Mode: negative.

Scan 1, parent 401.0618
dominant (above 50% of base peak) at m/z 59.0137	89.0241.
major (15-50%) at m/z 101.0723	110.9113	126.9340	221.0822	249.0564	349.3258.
Candidate ion formulas, none certain: C18H13N2O9- (score 0.40, explains 64%). The spectrum may be mixed. RT = 49 s CE 30.

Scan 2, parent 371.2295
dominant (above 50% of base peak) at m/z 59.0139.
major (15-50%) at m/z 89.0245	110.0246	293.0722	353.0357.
Not annotated. The spectrum may be mixed. RT = 49 s CE 30.

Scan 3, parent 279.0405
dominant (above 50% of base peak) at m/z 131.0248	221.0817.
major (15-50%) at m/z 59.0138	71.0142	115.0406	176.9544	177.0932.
Not annotated. The spectrum may be mixed. RT = 43 s CE 30.

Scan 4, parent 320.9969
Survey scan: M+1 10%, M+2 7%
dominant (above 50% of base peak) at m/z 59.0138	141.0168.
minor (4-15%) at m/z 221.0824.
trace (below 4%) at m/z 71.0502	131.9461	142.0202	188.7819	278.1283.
Probably not a sample metabolite as such: salt cluster ion, C6H12O10PNa2-. RT = 45 s CE 30.

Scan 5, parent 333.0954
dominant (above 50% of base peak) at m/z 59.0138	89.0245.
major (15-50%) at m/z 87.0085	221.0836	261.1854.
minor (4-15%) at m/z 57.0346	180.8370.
Unknown. The spectrum may be mixed. RT = 50 s CE 30.

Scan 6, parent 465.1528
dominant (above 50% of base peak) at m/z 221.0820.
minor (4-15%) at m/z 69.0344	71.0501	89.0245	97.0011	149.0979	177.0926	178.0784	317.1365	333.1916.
Unknown. The spectrum may be mixed. RT = 48 s CE 30.

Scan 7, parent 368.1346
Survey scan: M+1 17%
dominant (above 50% of base peak) at m/z 89.0241 [C3H5O3-].
minor (4-15%) at m/z 51.9063	68.0474	252.2089	278.8612	318.9706.
Tentative composition C17H22NO8-. RT = 45 s CE 30.

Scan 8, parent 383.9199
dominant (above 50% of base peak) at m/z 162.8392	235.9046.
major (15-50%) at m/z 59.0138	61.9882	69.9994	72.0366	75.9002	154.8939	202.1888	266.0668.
Reads as inorganic or metal-containing ion. The spectrum may be mixed. RT = 40 s CE 30.

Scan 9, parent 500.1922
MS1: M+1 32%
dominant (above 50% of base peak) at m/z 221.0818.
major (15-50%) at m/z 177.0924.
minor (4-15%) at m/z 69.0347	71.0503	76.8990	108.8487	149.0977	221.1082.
No confident match or formula. RT = 48 s CE 30.

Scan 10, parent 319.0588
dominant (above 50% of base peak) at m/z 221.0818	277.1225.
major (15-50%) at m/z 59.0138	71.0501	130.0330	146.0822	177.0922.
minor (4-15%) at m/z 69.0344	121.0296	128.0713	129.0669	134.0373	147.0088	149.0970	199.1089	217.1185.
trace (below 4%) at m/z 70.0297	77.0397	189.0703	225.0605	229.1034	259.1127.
Precursor loses H3PO4 to 221.0818. The spectrum may be mixed. RT = 45 s CE 30.

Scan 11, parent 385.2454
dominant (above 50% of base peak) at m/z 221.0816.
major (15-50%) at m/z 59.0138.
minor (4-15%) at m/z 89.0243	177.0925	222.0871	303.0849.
No confident match or formula. The spectrum may be mixed. RT = 47 s CE 30.

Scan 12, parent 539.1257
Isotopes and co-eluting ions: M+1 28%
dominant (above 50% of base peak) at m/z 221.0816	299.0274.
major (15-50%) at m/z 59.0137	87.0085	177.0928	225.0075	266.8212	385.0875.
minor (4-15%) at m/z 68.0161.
Unknown. RT = 52 s CE 30.

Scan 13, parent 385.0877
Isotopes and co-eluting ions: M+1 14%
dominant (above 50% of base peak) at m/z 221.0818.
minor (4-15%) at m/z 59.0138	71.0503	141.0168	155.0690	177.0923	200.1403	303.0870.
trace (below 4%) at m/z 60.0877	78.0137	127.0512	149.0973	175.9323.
No confident match or formula. RT = 45 s CE 30.

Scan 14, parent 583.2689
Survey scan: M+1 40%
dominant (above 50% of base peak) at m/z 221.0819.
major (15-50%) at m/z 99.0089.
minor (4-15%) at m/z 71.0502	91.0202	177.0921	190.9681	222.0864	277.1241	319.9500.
No confident match or formula. RT = 51 s CE 30.

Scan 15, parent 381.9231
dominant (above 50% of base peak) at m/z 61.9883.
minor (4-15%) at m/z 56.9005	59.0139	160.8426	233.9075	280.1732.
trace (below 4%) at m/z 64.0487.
Candidate ion formulas, none certain: C13H6BrClN3O4- (score 0.11, explains 62%). The spectrum may be mixed. RT = 42 s CE 30.

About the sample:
Source: Caenorhabditis elegans
MS platform: Thermo Orbitrap ID-X Tribrid
Preparation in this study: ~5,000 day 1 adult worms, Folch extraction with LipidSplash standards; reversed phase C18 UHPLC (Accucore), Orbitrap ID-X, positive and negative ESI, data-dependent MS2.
Time: day 1 adult
Medium: NGM plates with OP50, 51 mM NaCl
Material: whole worms (day 1 adults)
Method: negative mode lipidomics, C18
Genotype: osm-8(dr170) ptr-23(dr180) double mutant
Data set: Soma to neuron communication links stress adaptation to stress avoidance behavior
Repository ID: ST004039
